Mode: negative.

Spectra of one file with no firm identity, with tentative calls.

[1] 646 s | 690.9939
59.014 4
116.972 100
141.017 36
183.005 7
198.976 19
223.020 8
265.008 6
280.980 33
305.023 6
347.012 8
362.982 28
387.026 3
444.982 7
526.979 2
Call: Likely salt cluster ion: C16H24O16ClNa8-.

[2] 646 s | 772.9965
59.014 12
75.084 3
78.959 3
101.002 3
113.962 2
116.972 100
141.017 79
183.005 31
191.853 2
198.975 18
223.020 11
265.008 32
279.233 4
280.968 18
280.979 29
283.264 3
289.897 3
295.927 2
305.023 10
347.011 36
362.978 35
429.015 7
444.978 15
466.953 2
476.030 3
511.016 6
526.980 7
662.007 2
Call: Likely salt cluster ion: C18H27O18ClNa9-.

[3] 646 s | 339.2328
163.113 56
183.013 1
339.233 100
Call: Tentatively 2,2`-Methylenebis(6-tert-butyl-p-cresol), Cc1cc(Cc2cc(C)cc(C(C)(C)C)c2O)c(O)c(C(C)(C)C)c1 or a related isomer (C23H32O2, [M-H]-).
Possible structures for C23H32O2 [M-H]- (probability): 2,2`-Methylenebis(6-tert-butyl-p-cresol), Cc1cc(Cc2cc(C)cc(C(C)(C)C)c2O)c(O)c(C(C)(C)C)c1 (0.49) | Cc1cc(O)c(C(C)(C)C)cc1Cc1cc(C(C)(C)C)c(O)cc1C (0.06) | Cc1ccc(Cc2ccc(C)c(C(C)(C)C)c2O)c(O)c1C(C)(C)C (0.04) | other (0.41)
Fragment ions: 163.113 C11H15O- | 339.233 C23H31O2- precursor

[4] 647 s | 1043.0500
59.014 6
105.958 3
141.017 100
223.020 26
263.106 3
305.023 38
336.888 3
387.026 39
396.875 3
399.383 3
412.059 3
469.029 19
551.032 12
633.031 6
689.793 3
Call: Likely salt cluster ion: C26H39O26Na12-.

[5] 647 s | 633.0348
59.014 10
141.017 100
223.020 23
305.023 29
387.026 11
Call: Likely salt cluster ion: C16H24O16Na7-.

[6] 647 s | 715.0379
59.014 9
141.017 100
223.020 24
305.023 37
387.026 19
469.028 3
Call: Likely salt cluster ion: C18H27O18Na8-.

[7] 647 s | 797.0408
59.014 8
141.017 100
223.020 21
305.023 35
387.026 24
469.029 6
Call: Likely salt cluster ion: C20H30O20Na9-.

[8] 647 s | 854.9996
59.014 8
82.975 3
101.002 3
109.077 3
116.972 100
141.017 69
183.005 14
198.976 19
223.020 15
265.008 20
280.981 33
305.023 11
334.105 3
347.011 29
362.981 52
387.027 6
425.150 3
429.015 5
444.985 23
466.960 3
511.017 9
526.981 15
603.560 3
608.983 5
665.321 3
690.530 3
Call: Likely salt cluster ion: C20H30O20ClNa10-.
